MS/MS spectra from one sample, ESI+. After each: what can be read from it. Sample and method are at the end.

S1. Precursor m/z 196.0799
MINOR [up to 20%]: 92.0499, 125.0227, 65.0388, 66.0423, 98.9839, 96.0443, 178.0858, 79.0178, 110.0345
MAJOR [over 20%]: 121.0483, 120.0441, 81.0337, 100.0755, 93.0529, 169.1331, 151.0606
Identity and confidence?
The ion is C9H11N2O3+. The selected precursor is its M+1 isotope peak. RT = 7.5 min

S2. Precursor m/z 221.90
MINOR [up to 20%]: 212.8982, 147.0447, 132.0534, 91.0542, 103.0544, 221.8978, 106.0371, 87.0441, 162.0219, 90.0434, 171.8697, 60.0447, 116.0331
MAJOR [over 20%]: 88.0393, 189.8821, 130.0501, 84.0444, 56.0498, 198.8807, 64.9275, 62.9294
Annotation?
Reads as inorganic or metal-containing ion. This scan alone may not settle the call. (p = 0.78). RT = 7.5 min

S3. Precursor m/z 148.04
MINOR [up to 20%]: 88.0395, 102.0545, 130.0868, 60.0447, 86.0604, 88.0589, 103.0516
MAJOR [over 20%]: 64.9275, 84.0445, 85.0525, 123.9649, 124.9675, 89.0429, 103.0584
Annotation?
By mass alone: 86.0604 C4H8NO+, 84.0445 C4H6NO+. Commonly read as 84.0445 (glutamate or glutamine fragment), though other structures fit. RT = 7.5 min

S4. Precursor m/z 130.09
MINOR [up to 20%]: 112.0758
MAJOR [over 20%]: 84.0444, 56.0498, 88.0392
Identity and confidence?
Not annotated. RT = 7.5 min

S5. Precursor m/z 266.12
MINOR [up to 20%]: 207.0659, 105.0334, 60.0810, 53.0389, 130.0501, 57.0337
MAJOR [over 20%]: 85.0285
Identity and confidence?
By mass alone: 85.0285 C4H5O2+. Commonly read as 85.0285 (the acylcarnitine marker), though other structures fit. RT = 7.5 min

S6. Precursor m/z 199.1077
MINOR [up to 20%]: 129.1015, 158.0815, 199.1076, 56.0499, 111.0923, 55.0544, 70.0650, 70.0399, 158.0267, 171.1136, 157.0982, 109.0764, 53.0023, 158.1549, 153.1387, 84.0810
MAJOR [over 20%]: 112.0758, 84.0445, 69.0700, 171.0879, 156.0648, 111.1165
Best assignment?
By mass alone: 171.0879 C6H11N4O2+, 158.0815 C7H12NO3+, 112.0758 C6H10NO+, 111.1165 C8H15+, 109.0764 C6H9N2+, 84.0445 C4H6NO+, 70.0650 C4H8N+, 69.0700 C5H9+, 56.0499 C3H6N+, 55.0544 C4H7+. Commonly read as 84.0445 (glutamate or glutamine fragment), though other structures fit. RT = 7.6 min

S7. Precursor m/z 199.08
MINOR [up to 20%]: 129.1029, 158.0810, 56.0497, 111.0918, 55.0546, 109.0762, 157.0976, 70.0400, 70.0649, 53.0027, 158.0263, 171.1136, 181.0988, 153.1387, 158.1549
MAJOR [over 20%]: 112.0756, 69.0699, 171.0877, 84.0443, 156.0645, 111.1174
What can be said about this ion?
By mass alone: 111.1174 C8H15+, 70.0400 C2H4N3+, 69.0699 C5H9+, 55.0546 C4H7+. RT = 7.6 min

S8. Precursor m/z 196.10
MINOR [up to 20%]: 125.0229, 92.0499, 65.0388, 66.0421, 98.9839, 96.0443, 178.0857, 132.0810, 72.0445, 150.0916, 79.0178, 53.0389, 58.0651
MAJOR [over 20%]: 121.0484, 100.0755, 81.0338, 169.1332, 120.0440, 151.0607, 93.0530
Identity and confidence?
Unassigned. RT = 7.6 min

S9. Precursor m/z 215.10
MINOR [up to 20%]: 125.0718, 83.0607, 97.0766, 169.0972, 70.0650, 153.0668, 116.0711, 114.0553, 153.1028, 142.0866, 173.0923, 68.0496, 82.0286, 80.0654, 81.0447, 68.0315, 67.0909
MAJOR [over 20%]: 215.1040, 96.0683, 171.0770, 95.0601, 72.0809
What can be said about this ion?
By mass alone: 173.0923 C7H13N2O3+, 116.0711 C5H10NO2+, 72.0809 C4H10N+, 70.0650 C4H8N+. Commonly read as 70.0650 (proline immonium), though other structures fit. RT = 7.6 min

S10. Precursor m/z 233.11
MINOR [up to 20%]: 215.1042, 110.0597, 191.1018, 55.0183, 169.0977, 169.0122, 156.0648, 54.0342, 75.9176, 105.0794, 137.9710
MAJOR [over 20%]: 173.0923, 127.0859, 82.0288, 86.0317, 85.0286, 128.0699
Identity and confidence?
By mass alone: 54.0342 C3H4N+. RT = 7.6 min

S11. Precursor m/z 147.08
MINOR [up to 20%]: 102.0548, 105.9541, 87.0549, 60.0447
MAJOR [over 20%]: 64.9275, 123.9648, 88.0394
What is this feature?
Not annotated. RT = 7.6 min

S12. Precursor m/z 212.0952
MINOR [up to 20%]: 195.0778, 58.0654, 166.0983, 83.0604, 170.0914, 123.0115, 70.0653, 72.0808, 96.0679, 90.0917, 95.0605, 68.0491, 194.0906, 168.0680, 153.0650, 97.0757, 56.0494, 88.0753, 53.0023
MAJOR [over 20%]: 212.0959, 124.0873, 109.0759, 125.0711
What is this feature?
By mass alone: 124.0873 C6H10N3+, 109.0759 C6H9N2+, 97.0757 C5H9N2+, 95.0605 C5H7N2+, 90.0917 C4H12NO+, 83.0604 C4H7N2+, 72.0808 C4H10N+, 70.0653 C4H8N+, 68.0491 C4H6N+, 58.0654 C3H8N+. Commonly read as 70.0653 (proline immonium), though other structures fit. RT = 7.6 min

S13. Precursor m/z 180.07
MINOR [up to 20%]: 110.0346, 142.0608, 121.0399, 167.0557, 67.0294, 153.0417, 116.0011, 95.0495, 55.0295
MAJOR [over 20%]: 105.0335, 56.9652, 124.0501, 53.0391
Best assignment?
No confident match or formula. RT = 7.6 min

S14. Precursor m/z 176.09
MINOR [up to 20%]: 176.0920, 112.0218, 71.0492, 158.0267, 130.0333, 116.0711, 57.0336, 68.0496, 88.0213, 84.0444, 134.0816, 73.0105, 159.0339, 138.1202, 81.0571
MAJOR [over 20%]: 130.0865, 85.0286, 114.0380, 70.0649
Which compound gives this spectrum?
By mass alone: 134.0816 C5H12NO3+, 130.0865 C6H12NO2+, 85.0286 C4H5O2+, 84.0444 C4H6NO+, 71.0492 C4H7O+, 70.0649 C4H8N+, 68.0496 C4H6N+, 57.0336 C3H5O+. Commonly read as 70.0649 (proline immonium), though other structures fit. RT = 7.6 min

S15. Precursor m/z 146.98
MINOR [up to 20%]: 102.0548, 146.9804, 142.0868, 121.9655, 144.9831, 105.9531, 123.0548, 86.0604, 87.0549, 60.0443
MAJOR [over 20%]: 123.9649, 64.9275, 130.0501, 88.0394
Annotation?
Reads as inorganic or metal-containing ion. (p = 0.80). RT = 7.6 min

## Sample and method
Organism: Homo sapiens
Instrument: Q Exactive
Smoking: NonSmoker
Material: urine
Method: pHILIC, Q Exactive, positive mode MS/MS
Clinical group: resistant hypertension patients
Extract: chloroform/methanol/water (1:3:1)
Data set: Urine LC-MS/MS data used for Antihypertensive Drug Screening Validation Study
